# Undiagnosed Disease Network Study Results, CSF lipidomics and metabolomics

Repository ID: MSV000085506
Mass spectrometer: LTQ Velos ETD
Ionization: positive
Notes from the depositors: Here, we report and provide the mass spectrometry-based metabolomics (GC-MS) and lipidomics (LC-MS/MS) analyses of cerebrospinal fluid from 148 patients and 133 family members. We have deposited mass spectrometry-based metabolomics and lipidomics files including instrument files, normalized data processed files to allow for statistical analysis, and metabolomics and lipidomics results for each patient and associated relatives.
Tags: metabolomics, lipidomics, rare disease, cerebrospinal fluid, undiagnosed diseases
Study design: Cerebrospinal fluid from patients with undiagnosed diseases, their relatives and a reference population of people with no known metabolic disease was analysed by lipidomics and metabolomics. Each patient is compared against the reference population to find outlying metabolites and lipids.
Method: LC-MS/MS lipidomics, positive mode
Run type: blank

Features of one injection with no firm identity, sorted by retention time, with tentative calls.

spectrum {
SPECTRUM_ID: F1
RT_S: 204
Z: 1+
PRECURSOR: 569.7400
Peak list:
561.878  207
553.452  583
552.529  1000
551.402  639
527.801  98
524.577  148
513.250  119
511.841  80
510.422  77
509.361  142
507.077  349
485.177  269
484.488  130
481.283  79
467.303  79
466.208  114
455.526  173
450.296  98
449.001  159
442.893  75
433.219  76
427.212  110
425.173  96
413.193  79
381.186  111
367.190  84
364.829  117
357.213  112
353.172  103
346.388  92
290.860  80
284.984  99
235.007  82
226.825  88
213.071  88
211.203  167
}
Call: Likely inorganic or metal-containing ion. A better scan would help confirm this. Estimated probability 0.78.

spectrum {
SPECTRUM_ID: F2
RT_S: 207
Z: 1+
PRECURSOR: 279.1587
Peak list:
279.156  46
260.861  105
149.023  1000 (C8H5O3+)
}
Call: C16H23O4+; most likely C16H22O4 as [M+H]+. No structure assigned. Class: Benzene and substituted derivatives. Estimated probability 0.87.
Possible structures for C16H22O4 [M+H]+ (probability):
Dibutyl phthalate, CCCCOC(=O)c1ccccc1C(=O)OCCCC (0.30)
MEHP, CCCCC(CC)COC(=O)c1ccccc1C(=O)O (0.11)
Diisobutyl phthalate, CC(C)COC(=O)c1ccccc1C(=O)OCC(C)C (0.10)
Octyl hydrogen phthalate, CCCCCCCCOC(=O)c1ccccc1C(=O)O (0.06)
other (0.43)

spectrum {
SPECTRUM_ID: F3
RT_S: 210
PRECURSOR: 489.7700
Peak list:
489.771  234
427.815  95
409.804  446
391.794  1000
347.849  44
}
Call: Likely inorganic or metal-containing ion. Estimated probability 0.80.

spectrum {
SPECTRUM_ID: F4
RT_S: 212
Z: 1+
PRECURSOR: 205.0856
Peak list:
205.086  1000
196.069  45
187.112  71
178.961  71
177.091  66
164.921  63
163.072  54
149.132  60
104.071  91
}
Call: Ion formula probably C12H13O3+. A better scan would help confirm this.

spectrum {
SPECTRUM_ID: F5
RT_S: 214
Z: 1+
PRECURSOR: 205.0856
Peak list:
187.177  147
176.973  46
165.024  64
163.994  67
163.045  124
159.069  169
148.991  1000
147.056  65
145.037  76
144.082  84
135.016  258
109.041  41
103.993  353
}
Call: Ion formula probably C12H13O3+. A better scan would help confirm this. Much of the strong signal is not assigned to this ion.

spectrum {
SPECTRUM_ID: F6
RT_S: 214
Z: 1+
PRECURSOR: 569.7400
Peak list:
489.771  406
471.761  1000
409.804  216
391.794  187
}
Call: Likely inorganic or metal-containing ion. Estimated probability 0.80.

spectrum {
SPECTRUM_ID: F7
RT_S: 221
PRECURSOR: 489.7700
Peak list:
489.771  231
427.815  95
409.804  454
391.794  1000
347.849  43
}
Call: Likely inorganic or metal-containing ion. Estimated probability 0.80.

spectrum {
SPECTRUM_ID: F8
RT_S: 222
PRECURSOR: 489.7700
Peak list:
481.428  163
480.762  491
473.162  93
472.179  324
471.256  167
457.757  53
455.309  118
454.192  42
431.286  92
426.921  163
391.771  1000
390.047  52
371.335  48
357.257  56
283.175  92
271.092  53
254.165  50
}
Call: Likely inorganic or metal-containing ion. A better scan would help confirm this. Estimated probability 0.78.

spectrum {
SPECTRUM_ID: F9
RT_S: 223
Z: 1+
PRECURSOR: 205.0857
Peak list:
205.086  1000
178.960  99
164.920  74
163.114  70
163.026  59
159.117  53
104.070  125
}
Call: Ion formula probably C12H13O3+. A better scan would help confirm this.

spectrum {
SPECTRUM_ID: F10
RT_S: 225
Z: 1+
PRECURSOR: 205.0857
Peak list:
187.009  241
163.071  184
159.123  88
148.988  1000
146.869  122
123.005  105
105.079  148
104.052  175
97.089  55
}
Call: Ion formula probably C12H13O3+. A better scan would help confirm this. Much of the strong signal is not assigned to this ion.

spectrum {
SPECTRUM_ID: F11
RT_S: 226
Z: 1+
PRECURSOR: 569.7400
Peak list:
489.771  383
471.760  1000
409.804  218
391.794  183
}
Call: Likely inorganic or metal-containing ion. Estimated probability 0.80.

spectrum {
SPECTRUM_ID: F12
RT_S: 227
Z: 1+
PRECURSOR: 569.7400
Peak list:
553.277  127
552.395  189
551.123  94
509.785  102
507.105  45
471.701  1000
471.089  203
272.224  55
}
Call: Likely inorganic or metal-containing ion. A better scan would help confirm this. Estimated probability 0.78.

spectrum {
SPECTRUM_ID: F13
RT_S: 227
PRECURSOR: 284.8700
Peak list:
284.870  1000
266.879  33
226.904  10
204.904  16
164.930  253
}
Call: Likely inorganic or metal-containing ion. Estimated probability 0.80.

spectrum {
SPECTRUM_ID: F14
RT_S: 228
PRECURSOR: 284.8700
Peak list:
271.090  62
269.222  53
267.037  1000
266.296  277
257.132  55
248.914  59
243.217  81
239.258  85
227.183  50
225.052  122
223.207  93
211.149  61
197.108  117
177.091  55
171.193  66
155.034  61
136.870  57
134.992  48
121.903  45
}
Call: Likely inorganic or metal-containing ion. A better scan would help confirm this. Estimated probability 0.78.

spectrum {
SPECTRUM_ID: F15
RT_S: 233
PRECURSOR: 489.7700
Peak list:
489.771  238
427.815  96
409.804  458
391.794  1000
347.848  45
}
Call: Likely inorganic or metal-containing ion. Estimated probability 0.80.

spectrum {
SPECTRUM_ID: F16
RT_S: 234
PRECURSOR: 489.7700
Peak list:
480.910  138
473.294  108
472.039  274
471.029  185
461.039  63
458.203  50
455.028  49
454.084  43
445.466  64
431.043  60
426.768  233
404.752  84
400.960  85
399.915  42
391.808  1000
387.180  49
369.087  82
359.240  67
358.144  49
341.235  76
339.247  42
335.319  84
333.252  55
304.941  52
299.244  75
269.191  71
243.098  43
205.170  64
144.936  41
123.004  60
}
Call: Likely inorganic or metal-containing ion. A better scan would help confirm this. Estimated probability 0.78.
